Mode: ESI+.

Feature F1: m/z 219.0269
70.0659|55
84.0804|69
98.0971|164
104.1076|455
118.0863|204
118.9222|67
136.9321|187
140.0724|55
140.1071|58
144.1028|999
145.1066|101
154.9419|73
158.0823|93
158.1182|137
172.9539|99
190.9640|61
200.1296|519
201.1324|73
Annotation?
Fragments with one fitting formula: 70.0659 C4H8N+. Retention time: 14 s.

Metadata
Species: Diceros bicornis
Acquired on: maXis
Preparation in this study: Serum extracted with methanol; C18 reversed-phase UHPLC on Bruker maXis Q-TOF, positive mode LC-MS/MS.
Sample metadata: extract: methanol; material: serum
Study: SD Zoo - Rhino serum - 2020
MassIVE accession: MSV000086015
